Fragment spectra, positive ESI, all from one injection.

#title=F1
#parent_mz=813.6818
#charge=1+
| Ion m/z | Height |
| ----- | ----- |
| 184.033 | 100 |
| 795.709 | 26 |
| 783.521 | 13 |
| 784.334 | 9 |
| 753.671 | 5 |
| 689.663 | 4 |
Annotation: Tentative composition C47H94N2O6P+. Some main peaks are unassigned, so the spectrum may be mixed. Retention time: 23.6 min.

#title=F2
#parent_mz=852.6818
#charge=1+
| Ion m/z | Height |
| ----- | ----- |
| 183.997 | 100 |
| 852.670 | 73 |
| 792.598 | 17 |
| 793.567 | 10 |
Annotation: Tentative composition C50H95NO7P+. A better scan would help confirm this. Some main peaks are unassigned, so the spectrum may be mixed. Retention time: 23.8 min.

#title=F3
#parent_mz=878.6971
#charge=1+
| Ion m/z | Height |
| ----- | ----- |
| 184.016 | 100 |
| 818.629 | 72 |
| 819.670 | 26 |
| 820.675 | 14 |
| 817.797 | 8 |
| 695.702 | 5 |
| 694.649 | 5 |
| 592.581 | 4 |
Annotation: Tentative composition C52H97NO7P+. A better scan would help confirm this. Retention time: 23.8 min.

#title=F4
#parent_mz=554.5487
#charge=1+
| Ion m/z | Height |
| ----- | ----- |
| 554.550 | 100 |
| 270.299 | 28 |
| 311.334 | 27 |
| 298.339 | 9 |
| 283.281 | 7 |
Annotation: Tentative composition C35H72NO3+. A better scan would help confirm this. Retention time: 23.9 min.

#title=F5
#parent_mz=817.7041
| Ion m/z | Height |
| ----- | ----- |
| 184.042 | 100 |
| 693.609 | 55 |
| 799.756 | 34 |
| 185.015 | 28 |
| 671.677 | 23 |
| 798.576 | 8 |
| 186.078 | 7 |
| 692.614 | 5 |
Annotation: Tentative composition C47H96N2O6P+. The selected precursor is its M+2 isotope peak. Retention time: 23.9 min.

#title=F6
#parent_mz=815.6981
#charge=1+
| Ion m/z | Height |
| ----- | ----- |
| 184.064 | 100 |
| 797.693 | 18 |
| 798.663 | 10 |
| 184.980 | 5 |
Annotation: Tentative composition C47H96N2O6P+. Estimated probability 0.85. Retention time: 24.0 min.

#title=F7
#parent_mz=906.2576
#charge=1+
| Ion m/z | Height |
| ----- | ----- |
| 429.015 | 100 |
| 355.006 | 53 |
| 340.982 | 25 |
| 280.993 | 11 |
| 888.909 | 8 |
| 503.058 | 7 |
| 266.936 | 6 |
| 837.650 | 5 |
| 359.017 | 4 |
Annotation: Reads as siloxane background ion. A better scan would help confirm this. Estimated probability 0.93. Retention time: 24.0 min.

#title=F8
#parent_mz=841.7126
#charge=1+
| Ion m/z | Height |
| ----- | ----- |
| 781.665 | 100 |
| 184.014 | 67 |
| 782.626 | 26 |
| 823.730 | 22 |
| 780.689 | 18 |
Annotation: Tentative composition C49H98N2O6P+. A better scan would help confirm this. Retention time: 24.1 min.

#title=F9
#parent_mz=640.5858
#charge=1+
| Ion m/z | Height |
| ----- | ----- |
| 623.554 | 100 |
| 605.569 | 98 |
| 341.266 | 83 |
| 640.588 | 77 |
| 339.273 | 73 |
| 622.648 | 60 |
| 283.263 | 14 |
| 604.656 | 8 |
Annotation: Tentative composition C39H78NO5+. Retention time: 24.2 min.

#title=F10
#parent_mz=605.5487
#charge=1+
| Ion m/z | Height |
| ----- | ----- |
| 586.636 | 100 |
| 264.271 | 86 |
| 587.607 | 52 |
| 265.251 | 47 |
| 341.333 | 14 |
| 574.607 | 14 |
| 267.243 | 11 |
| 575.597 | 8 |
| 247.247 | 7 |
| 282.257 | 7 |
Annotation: Tentative composition C39H73O4+. Some main peaks are unassigned, so the spectrum may be mixed. Retention time: 24.2 min.

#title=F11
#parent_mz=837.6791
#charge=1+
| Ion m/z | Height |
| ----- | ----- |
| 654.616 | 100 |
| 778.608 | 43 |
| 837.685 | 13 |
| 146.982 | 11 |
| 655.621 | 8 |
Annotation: Main product ions: 778.608 C44H86NNaO6P+, 146.982 C2H5NaO4P+. Probably SM 42:1;O2, C47H95N2O6P, as [M+Na]+. Estimated probability 0.82. Retention time: 24.2 min.

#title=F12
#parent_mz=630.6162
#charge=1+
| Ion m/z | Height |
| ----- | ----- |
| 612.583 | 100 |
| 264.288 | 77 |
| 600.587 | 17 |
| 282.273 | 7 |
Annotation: Tentatively the lipid Cer 42:2;O2 (C42H81NO3, [M+H-H2O]+). A better scan would help confirm this. Estimated probability 0.63. Retention time: 24.3 min.

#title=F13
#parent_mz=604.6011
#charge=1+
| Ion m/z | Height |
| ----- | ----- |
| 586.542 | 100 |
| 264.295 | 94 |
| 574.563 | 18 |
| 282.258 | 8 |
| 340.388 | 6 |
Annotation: Tentative composition C40H78NO2+. A better scan would help confirm this. Some main peaks are unassigned, so the spectrum may be mixed. Retention time: 24.3 min.

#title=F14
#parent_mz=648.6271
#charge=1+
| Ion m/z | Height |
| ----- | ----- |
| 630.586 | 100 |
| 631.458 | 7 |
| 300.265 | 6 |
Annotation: Ion formula C42H82NO3+; adduct and structure open. A better scan would help confirm this. Some main peaks are unassigned, so the spectrum may be mixed. Retention time: 24.3 min.

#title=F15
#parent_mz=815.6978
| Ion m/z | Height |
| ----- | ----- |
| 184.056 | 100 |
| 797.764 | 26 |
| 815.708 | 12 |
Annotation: Tentative composition C47H96N2O6P+. A better scan would help confirm this. Some main peaks are unassigned, so the spectrum may be mixed. Retention time: 24.4 min.

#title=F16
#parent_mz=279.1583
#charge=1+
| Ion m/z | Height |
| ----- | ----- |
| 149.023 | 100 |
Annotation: C16H23O4+; most likely C16H22O4 as [M+H]+. No structure assigned. A better scan would help confirm this. Estimated probability 0.81. Retention time: 24.5 min.
Ranked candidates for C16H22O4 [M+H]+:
Dibutyl phthalate, CCCCOC(=O)c1ccccc1C(=O)OCCCC: 0.25
Diisobutyl phthalate, CC(C)COC(=O)c1ccccc1C(=O)OCC(C)C: 0.07
Octyl hydrogen phthalate, CCCCCCCCOC(=O)c1ccccc1C(=O)O: 0.05
other: 0.63

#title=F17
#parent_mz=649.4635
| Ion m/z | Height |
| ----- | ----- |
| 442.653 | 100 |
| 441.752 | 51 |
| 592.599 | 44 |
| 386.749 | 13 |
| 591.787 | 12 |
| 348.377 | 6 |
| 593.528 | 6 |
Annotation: Tentative composition C42H64O3P+. The selected precursor is its M+2 isotope peak. Retention time: 24.5 min.

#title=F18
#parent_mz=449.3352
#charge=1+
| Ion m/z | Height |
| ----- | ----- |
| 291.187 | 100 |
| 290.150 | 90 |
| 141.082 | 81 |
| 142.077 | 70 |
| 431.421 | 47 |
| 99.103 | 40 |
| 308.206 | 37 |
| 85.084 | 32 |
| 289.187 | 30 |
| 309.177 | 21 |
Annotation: Tentative composition C26H45N2O4+. A better scan would help confirm this. Some main peaks are unassigned, so the spectrum may be mixed. Retention time: 24.9 min.

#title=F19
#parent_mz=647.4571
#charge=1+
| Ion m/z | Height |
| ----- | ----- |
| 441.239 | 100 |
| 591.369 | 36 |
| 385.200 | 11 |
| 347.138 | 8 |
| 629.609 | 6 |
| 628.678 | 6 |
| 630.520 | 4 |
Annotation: Ion formula C42H64O3P+; adduct and structure open. A better scan would help confirm this. Retention time: 24.9 min.

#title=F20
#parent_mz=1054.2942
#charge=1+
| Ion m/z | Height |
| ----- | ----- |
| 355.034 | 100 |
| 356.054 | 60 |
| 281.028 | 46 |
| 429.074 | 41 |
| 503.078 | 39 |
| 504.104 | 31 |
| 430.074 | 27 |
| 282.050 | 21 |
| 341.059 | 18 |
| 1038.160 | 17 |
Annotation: Reads as siloxane background ion. A better scan would help confirm this. Estimated probability 0.93. Retention time: 25.0 min.

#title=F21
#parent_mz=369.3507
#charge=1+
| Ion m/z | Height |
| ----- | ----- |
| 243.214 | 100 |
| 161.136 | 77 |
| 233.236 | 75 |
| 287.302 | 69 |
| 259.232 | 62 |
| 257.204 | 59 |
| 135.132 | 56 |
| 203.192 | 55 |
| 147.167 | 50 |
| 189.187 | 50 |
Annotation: Tentative composition C27H45+. A better scan would help confirm this. Some main peaks are unassigned, so the spectrum may be mixed. Retention time: 25.1 min.

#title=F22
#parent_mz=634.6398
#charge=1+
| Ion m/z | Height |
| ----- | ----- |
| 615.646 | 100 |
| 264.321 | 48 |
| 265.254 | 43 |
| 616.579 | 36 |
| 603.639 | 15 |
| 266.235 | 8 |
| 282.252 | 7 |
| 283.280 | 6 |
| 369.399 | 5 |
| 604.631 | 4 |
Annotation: Tentative composition C42H82NO2+. The selected precursor is its M+2 isotope peak. Retention time: 25.2 min.

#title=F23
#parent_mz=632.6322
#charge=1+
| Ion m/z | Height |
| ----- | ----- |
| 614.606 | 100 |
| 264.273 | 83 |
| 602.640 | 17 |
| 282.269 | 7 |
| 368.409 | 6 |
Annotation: Tentative composition C42H82NO2+. A better scan would help confirm this. Some main peaks are unassigned, so the spectrum may be mixed. Retention time: 25.2 min.

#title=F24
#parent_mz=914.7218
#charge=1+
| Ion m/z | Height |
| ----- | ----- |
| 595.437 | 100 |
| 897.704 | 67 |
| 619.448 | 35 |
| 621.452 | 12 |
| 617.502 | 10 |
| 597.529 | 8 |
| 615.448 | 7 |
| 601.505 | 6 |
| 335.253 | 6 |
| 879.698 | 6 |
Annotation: C59H96NO6+; most likely C59H92O6 as [M+NH4]+. No structure assigned. Estimated probability 0.76. Retention time: 25.3 min.

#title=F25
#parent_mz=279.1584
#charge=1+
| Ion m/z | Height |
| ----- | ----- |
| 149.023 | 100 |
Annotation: C16H23O4+; most likely C16H22O4 as [M+H]+. No structure assigned. Likely class: Benzene and substituted derivatives. A better scan would help confirm this. Estimated probability 0.81. Retention time: 25.4 min.
Ranked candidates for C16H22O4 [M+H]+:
Dibutyl phthalate, CCCCOC(=O)c1ccccc1C(=O)OCCCC: 0.25
Diisobutyl phthalate, CC(C)COC(=O)c1ccccc1C(=O)OCC(C)C: 0.07
Octyl hydrogen phthalate, CCCCCCCCOC(=O)c1ccccc1C(=O)O: 0.05
other: 0.63

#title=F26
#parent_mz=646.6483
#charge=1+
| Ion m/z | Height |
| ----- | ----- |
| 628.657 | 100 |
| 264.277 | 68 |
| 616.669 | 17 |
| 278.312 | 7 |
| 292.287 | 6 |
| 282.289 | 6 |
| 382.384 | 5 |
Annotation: Ion formula C43H84NO2+; adduct and structure open. A better scan would help confirm this. Some main peaks are unassigned, so the spectrum may be mixed. Retention time: 25.5 min.

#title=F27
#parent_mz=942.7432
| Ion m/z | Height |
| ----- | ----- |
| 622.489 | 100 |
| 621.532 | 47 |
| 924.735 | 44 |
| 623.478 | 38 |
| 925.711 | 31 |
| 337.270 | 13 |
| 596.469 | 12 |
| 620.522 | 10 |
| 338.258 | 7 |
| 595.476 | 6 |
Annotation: Tentative composition C61H98NO6+. The selected precursor is its M+2 isotope peak. Retention time: 25.6 min.

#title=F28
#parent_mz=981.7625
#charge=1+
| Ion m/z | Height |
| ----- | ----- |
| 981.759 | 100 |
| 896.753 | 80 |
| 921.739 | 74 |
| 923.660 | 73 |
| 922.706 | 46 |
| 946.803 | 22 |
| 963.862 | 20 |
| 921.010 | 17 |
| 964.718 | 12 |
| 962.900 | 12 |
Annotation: Tentative composition C63H101N2O6+. This ion alone may not settle the call. Retention time: 25.6 min.

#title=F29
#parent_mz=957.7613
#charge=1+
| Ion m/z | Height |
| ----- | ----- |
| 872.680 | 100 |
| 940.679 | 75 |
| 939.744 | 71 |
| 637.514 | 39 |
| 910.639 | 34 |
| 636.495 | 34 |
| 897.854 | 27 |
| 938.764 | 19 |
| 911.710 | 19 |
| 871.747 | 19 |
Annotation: Tentative composition C61H101N2O6+. This ion alone may not settle the call. Retention time: 25.7 min.

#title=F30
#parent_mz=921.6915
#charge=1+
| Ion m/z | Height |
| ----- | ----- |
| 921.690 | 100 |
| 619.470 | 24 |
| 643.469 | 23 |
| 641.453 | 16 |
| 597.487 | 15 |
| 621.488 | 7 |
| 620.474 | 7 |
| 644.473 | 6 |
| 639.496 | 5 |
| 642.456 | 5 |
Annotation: Tentative composition C59H94NaO6+. Retention time: 25.7 min.

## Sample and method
Source: Homo sapiens
Extract: modified Folch chloroform/methanol
Material: plasma
Method: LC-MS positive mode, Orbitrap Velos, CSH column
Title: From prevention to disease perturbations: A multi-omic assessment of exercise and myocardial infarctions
